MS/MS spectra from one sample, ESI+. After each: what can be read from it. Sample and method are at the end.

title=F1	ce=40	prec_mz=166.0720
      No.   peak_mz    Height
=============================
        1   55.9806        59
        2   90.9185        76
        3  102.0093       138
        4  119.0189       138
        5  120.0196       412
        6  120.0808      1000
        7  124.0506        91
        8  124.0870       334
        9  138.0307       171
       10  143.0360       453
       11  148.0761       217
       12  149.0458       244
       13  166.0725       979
Ion formula probably C6H8N5O+. This spectrum alone may not be enough to confirm it. Much of the strong signal is not assigned to this ion. The spectrum may be mixed. RT = 392 s

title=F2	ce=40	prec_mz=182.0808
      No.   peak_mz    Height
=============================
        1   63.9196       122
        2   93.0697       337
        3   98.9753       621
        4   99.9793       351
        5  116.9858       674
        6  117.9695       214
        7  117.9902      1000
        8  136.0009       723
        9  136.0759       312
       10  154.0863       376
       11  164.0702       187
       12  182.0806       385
Neutral losses: CO to 154.0863, CH2O2 to 136.0759. By mass alone: 136.0759 C8H10NO+, 93.0697 C7H9+. Possible markers: 136.0759 (tyrosine immonium). The spectrum may be mixed. RT = 404 s

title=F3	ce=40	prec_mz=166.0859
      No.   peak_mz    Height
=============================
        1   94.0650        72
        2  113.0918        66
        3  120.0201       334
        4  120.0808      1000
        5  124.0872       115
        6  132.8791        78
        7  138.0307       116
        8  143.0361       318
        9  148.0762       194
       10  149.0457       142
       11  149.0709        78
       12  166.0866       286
Tentatively Phenylalanine, NC(Cc1ccccc1)C(=O)O or a related isomer (C9H11NO2, [M+H]+). The spectrum may be mixed. RT = 406 s.
Peak formulas, by exact mass: m/z 166.0866 C9H12NO2+ precursor; m/z 148.0762 C9H10NO+ (loss of H2O); m/z 120.0808 C8H10N+ (loss of CH2O2); m/z 120.0201 C7H4O2+•; m/z 94.0650 C6H8N+ (loss of C3H4O2)
Possible structures for C9H11NO2 [M+H]+ (probability): Phenylalanine, NC(Cc1ccccc1)C(=O)O (44%); other (56%)

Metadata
Species: Mus musculus
Acquired on: Thermo Q Exactive Plus Orbitrap
Preparation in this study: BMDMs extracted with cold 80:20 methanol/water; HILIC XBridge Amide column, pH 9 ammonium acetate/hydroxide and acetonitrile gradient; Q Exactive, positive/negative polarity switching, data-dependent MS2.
Run details: treatment: untreated; material: bone marrow-derived macrophages; genotype: wild type; chromatography: HILIC; XBridge Amide (100 x 4.6mm, 3.5um)
Study: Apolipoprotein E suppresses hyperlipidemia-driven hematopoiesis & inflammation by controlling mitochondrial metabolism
